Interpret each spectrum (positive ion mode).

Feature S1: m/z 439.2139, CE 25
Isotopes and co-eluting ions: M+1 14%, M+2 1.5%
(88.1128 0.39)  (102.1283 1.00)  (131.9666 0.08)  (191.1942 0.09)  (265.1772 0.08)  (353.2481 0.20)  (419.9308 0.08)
By mass alone: 102.1283 C6H16N+, 88.1128 C5H14N+. Formula: undetermined. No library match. It comes off at 3.1 min.

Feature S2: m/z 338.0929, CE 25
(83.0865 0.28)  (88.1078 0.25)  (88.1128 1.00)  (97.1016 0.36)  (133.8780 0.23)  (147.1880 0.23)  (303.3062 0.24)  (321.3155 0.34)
By mass alone: 97.1016 C7H13+, 88.1128 C5H14N+, 83.0865 C6H11+. Formula: undetermined. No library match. The spectrum may be mixed. It comes off at 3.1 min.

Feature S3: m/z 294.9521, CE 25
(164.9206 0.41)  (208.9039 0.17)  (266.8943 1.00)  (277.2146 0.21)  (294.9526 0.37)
Reads as inorganic or metal-containing ion. A better scan would help confirm this. The spectrum may be mixed. It comes off at 3.1 min.

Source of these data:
Organism: Homo sapiens
MS platform: Thermo Q Exactive Orbitrap
Sample: blank injection
Medium: DMEM with 10% fetal bovine serum
Method: positive ion mode
Strain: RCC4
Material: renal cancer cells
Genotype: control shRNA (shNC)
Extract: methanol-chloroform lipid extraction
Dataset: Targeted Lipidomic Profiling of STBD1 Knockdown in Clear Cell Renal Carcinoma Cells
